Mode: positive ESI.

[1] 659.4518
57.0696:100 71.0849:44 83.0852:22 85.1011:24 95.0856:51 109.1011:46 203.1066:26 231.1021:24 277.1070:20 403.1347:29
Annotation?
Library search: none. Candidate ion formulas, none certain: C39H63O8+, score 0.83. If right, neutral C39H62O8, [M+H]+. Assuming C39H63O8+: peaks explained: 277.1070 C15H17O5+, 231.1021 C14H15O3+, 203.1066 C13H15O2+, 109.1011 C8H13+, 95.0856 C7H11+, 85.1011 C6H13+, 83.0852 C6H11+, 71.0849 C5H11+, 57.0696 C4H9+. Retention time: 12.8 min.

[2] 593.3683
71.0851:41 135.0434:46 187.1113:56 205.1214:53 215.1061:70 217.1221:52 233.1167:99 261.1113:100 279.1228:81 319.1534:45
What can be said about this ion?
Tentative composition C33H53O9+. Retention time: 13.2 min.
Annotated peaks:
- 319.1534: C18H23O5+
- 279.1228: C15H19O5+
- 261.1113: C15H17O4+
- 233.1167: C14H17O3+
- 217.1221: C14H17O2+
- 215.1061: C14H15O2+
- 205.1214: C13H17O2+
- 187.1113: C13H15O+
- 135.0434: C8H7O2+
- 71.0851: C5H11+

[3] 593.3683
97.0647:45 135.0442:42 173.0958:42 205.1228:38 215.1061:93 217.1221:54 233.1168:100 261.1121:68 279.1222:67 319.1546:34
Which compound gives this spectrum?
Tentative composition C33H53O9+. Retention time: 13.3 min.
Annotated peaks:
- 319.1546: C18H23O5+
- 279.1222: C15H19O5+
- 261.1121: C15H17O4+
- 233.1168: C14H17O3+
- 217.1221: C14H17O2+
- 215.1061: C14H15O2+
- 205.1228: C13H17O2+
- 173.0958: C12H13O+
- 135.0442: C8H7O2+
- 97.0647: C6H9O+

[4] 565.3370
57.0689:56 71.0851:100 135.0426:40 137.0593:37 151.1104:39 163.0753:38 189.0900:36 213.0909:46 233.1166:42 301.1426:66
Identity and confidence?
Tentative composition C31H49O9+. Retention time: 12.7 min.
Annotated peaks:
- 301.1426: C18H21O4+
- 233.1166: C14H17O3+
- 213.0909: C14H13O2+
- 189.0900: C12H13O2+
- 163.0753: C10H11O2+
- 137.0593: C8H9O2+
- 71.0851: C5H11+
- 57.0689: C4H9+

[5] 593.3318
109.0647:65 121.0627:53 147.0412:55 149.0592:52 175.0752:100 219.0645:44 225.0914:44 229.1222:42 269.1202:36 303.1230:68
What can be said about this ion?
Tentative composition C32H49O10+. Retention time: 12.7 min.
Annotated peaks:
- 303.1230: C17H19O5+
- 229.1222: C15H17O2+
- 225.0914: C15H13O2+
- 219.0645: C12H11O4+
- 175.0752: C11H11O2+
- 149.0592: C9H9O2+
- 109.0647: C7H9O+

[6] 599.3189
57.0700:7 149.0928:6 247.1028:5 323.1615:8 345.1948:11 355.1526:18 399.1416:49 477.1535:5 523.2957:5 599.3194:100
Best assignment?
Tentative composition C32H48NaO9+. Retention time: 13.1 min.
Annotated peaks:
- 599.3194: C32H48NaO9+ precursor
- 399.1416: C20H24NaO7+
- 355.1526: C21H23O5+
- 323.1615: C19H24NaO3+
- 149.0928: C8H14NaO+
- 57.0700: C4H9+

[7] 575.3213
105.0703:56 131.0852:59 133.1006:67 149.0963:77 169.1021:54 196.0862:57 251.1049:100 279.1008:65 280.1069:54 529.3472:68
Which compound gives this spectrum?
Tentative composition C32H47O9+. This scan alone may not settle the call. Retention time: 12.7 min.

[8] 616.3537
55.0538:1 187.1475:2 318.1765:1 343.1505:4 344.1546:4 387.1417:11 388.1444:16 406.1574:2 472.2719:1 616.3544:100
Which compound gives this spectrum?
Tentative composition C33H52NaO9+. What was isolated is the M+1 isotope of that ion. Retention time: 13.3 min.

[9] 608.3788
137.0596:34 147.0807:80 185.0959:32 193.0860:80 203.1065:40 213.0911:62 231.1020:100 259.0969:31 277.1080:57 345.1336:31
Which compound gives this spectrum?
Tentative composition C33H54NO9+. Retention time: 13.0 min.
Annotated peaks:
- 259.0969: C15H15O4+
- 231.1020: C14H15O3+
- 213.0911: C14H13O2+
- 203.1065: C13H15O2+
- 193.0860: C11H13O3+
- 185.0959: C13H13O+
- 147.0807: C10H11O+
- 137.0596: C8H9O2+

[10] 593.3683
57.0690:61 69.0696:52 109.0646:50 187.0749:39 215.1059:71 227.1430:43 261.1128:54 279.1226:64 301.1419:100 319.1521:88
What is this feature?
Tentative composition C33H53O9+. Retention time: 13.4 min.
Annotated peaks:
- 301.1419: C18H21O4+
- 279.1226: C15H19O5+
- 261.1128: C15H17O4+
- 227.1430: C16H19O+
- 215.1059: C14H15O2+
- 187.0749: C12H11O2+
- 109.0646: C7H9O+
- 69.0696: C5H9+
- 57.0690: C4H9+

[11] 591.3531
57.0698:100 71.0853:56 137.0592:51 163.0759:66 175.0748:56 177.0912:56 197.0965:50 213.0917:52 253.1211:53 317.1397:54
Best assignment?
Tentative composition C33H51O9+. Retention time: 13.4 min.
Annotated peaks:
- 253.1211: C17H17O2+
- 213.0917: C14H13O2+
- 197.0965: C14H13O+
- 177.0912: C11H13O2+
- 175.0748: C11H11O2+
- 163.0759: C10H11O2+
- 137.0592: C8H9O2+
- 71.0853: C5H11+
- 57.0698: C4H9+

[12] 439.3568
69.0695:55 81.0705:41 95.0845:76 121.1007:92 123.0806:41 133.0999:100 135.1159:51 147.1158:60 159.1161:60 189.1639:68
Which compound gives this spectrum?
Composition C30H47O2+; not identified further. Retention time: 13.3 min.
Annotated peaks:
- 189.1639: C14H21+
- 159.1161: C12H15+
- 147.1158: C11H15+
- 135.1159: C10H15+
- 123.0806: C8H11O+
- 121.1007: C9H13+
- 95.0845: C7H11+
- 81.0705: C6H9+
- 69.0695: C5H9+

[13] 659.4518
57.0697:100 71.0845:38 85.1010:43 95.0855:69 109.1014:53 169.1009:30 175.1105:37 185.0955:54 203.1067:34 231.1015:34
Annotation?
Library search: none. No confident formula. Low-mass fragments fit 169.1009 C13H13+, 109.1014 C8H13+, 95.0855 C7H11+, 85.1010 C6H13+, 57.0697 C4H9+. Retention time: 12.8 min.

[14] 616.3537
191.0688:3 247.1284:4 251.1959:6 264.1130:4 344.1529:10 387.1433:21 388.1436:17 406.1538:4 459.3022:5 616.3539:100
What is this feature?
Tentative composition C33H52NaO9+. What was isolated is the M+1 isotope of that ion. Retention time: 13.3 min.

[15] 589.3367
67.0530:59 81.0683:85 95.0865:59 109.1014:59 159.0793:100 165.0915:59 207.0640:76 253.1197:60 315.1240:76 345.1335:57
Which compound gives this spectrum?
Tentative composition C33H49O9+. Retention time: 12.6 min.

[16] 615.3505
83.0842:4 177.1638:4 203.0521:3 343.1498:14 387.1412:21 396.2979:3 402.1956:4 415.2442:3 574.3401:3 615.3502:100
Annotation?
Tentative composition C33H52NaO9+. Retention time: 13.3 min.
Annotated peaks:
- 615.3502: C33H52NaO9+ precursor
- 415.2442: C23H36NaO5+
- 396.2979: C25H41NaO2+•
- 387.1412: C19H24NaO7+
- 343.1498: C18H24NaO5+
- 203.0521: C6H12NaO6+
- 177.1638: C13H21+

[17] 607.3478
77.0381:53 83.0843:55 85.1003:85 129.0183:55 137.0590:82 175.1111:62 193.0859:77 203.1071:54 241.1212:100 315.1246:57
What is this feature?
Tentative composition C33H51O10+. Retention time: 12.6 min.
Annotated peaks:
- 241.1212: C16H17O2+
- 203.1071: C13H15O2+
- 193.0859: C11H13O3+
- 175.1111: C12H15O+
- 137.0590: C8H9O2+
- 129.0183: C5H5O4+
- 85.1003: C6H13+
- 77.0381: C6H5+

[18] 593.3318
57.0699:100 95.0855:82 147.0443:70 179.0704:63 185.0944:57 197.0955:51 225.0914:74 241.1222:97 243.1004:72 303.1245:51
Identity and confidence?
Tentative composition C32H49O10+. Retention time: 12.6 min.
Annotated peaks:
- 243.1004: C15H15O3+
- 241.1222: C16H17O2+
- 225.0914: C15H13O2+
- 197.0955: C14H13O+
- 179.0704: C10H11O3+
- 147.0443: C9H7O2+
- 95.0855: C7H11+
- 57.0699: C4H9+

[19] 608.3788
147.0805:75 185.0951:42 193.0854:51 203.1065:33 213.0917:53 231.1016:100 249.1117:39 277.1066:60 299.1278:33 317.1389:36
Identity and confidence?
Ion C33H54NO9+, likely [M+NH4]+ of C33H50O9; structure open. Retention time: 12.9 min.
Annotated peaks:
- 317.1389: C18H21O5+
- 299.1278: C18H19O4+
- 277.1066: C15H17O5+
- 249.1117: C14H17O4+
- 231.1016: C14H15O3+
- 213.0917: C14H13O2+
- 203.1065: C13H15O2+
- 193.0854: C11H13O3+
- 185.0951: C13H13O+
- 147.0805: C10H11O+

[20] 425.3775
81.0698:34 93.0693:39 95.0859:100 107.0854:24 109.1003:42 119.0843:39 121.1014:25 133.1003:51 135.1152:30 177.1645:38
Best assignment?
Ion C30H49O+, likely [M+H]+ of C30H48O; structure open. Retention time: 13.1 min.
Annotated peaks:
- 177.1645: C13H21+
- 133.1003: C10H13+
- 121.1014: C9H13+
- 109.1003: C8H13+
- 107.0854: C8H11+
- 95.0859: C7H11+
- 93.0693: C7H9+
- 81.0698: C6H9+

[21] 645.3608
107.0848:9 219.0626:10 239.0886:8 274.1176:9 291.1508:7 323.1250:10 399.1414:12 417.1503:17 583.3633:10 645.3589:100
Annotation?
Tentative composition C34H54NaO10+. Retention time: 13.1 min.
Annotated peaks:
- 645.3589: C34H54NaO10+ precursor
- 417.1503: C20H26NaO8+
- 399.1414: C20H24NaO7+
- 323.1250: C18H20NaO4+
- 274.1176: C14H19NaO4+•
- 239.0886: C10H16NaO5+
- 219.0626: C10H12NaO4+
- 107.0848: C8H11+

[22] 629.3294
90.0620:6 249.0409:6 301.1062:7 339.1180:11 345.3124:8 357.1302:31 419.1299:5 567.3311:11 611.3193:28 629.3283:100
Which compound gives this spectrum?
Tentative composition C33H50NaO10+. Retention time: 12.6 min.
Annotated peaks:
- 629.3283: C33H50NaO10+ precursor
- 611.3193: C33H48NaO9+
- 419.1299: C19H24NaO9+
- 357.1302: C18H22NaO6+
- 345.3124: C22H42NaO+
- 301.1062: C17H17O5+

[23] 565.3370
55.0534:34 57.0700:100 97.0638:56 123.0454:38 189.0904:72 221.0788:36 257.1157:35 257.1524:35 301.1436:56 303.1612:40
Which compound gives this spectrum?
Tentative composition C31H49O9+. Retention time: 12.7 min.
Annotated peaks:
- 301.1436: C18H21O4+
- 257.1524: C17H21O2+
- 189.0904: C12H13O2+
- 97.0638: C6H9O+
- 57.0700: C4H9+
- 55.0534: C4H7+

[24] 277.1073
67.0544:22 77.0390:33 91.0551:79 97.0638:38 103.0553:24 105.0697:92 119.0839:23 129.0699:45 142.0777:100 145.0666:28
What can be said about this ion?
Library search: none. No confident formula. Low-mass fragments fit 129.0699 C10H9+, 105.0697 C8H9+, 77.0390 C6H5+, 67.0544 C5H7+. Retention time: 12.9 min.

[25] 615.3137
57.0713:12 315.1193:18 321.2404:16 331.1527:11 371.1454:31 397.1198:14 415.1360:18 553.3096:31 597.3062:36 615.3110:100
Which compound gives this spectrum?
Tentative composition C32H48NaO10+. Retention time: 12.8 min.

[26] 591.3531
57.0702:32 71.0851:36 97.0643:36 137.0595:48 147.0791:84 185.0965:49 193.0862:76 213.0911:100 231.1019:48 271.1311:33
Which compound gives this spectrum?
Tentative composition C33H51O9+. Retention time: 13.1 min.
Chance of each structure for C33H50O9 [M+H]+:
- 0.13 Spinosyn A 17-pseudoaglycone, CCC1CCCC(O)C(C)C(=O)C2=CC3C(C=CC4CC(OC5OC(C)C(OC)C(OC)C5OC)CC43)C2CC(=O)O1
- 0.05 CCC(C)C(OC(C)=O)C(C)C1=CC(=O)C2=C(OC3(C)CCC4OC(C(C)(C)O)CCC4(C)C3C2O)C1(O)CC(C)=O
- 0.82 none of these
Annotated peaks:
- 231.1019: C14H15O3+
- 213.0911: C14H13O2+
- 193.0862: C11H13O3+
- 185.0965: C13H13O+
- 137.0595: C8H9O2+
- 97.0643: C6H9O+
- 71.0851: C5H11+
- 57.0702: C4H9+

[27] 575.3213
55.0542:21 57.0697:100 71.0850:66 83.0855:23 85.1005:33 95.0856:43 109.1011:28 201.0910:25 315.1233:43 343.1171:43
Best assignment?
Ion C32H47O9+, likely [M+H]+ of C32H46O9; structure open. Retention time: 12.9 min.
Annotated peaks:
- 343.1171: C19H19O6+
- 315.1233: C18H19O5+
- 201.0910: C13H13O2+
- 109.1011: C8H13+
- 95.0856: C7H11+
- 85.1005: C6H13+
- 83.0855: C6H11+
- 71.0850: C5H11+
- 57.0697: C4H9+
- 55.0542: C4H7+

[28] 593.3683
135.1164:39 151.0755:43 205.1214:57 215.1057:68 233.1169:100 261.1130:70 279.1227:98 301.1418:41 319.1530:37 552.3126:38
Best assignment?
Tentative composition C33H53O9+. Retention time: 13.3 min.
Annotated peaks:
- 319.1530: C18H23O5+
- 279.1227: C15H19O5+
- 233.1169: C14H17O3+
- 215.1057: C14H15O2+
- 205.1214: C13H17O2+
- 151.0755: C9H11O2+
- 135.1164: C10H15+

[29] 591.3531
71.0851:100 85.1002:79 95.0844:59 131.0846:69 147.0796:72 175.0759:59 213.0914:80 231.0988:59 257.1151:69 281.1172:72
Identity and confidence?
Tentative composition C33H51O9+. Retention time: 13.4 min.
Annotated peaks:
- 281.1172: C18H17O3+
- 213.0914: C14H13O2+
- 175.0759: C11H11O2+
- 147.0796: C10H11O+
- 131.0846: C10H11+
- 95.0844: C7H11+
- 85.1002: C6H13+
- 71.0851: C5H11+

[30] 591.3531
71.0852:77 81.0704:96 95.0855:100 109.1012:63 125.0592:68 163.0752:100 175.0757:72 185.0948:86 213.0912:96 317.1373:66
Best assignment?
Tentative composition C33H51O9+. Retention time: 13.3 min.
Annotated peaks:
- 317.1373: C18H21O5+
- 213.0912: C14H13O2+
- 175.0757: C11H11O2+
- 163.0752: C10H11O2+
- 125.0592: C7H9O2+
- 109.1012: C8H13+
- 95.0855: C7H11+
- 81.0704: C6H9+
- 71.0852: C5H11+

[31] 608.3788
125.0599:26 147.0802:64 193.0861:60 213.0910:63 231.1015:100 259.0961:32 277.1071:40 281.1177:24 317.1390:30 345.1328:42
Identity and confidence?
Tentative composition C33H54NO9+. Retention time: 13.0 min.
Annotated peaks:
- 317.1390: C18H21O5+
- 281.1177: C18H17O3+
- 277.1071: C15H17O5+
- 259.0961: C15H15O4+
- 231.1015: C14H15O3+
- 213.0910: C14H13O2+
- 193.0861: C11H13O3+
- 147.0802: C10H11O+
- 125.0599: C7H9O2+

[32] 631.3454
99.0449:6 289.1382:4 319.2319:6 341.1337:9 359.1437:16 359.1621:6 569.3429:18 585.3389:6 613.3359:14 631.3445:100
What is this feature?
Tentative composition C33H52NaO10+. Retention time: 12.9 min.
Annotated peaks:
- 631.3445: C33H52NaO10+ precursor
- 613.3359: C33H50NaO9+
- 585.3389: C32H50NaO8+
- 569.3429: C32H50NaO7+
- 99.0449: C5H7O2+

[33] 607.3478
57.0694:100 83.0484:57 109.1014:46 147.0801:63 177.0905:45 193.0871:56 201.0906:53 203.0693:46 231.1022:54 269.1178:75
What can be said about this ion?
Tentative composition C33H51O10+. Retention time: 12.6 min.
Annotated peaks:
- 269.1178: C17H17O3+
- 231.1022: C14H15O3+
- 203.0693: C12H11O3+
- 201.0906: C13H13O2+
- 177.0905: C11H13O2+
- 147.0801: C10H11O+
- 109.1014: C8H13+
- 83.0484: C5H7O+
- 57.0694: C4H9+

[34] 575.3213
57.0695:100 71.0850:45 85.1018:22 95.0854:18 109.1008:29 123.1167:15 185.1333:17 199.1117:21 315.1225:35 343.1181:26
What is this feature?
Tentative composition C32H47O9+. Retention time: 12.9 min.
Annotated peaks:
- 343.1181: C19H19O6+
- 315.1225: C18H19O5+
- 199.1117: C14H15O+
- 123.1167: C9H15+
- 109.1008: C8H13+
- 95.0854: C7H11+
- 85.1018: C6H13+
- 71.0850: C5H11+
- 57.0695: C4H9+

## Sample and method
Sample origin: Austrobuxus carunculatus
Preparation in this study: Fruit extracted with ethyl acetate; Agilent 6540 Q-TOF LC-MS/MS, DDA, positive ionisation.
Material: fruit
Method: Agilent 6540 Q-TOF, DDA, positive mode
Extract: ethyl acetate
Dataset: Austrobuxus carunculatus submission
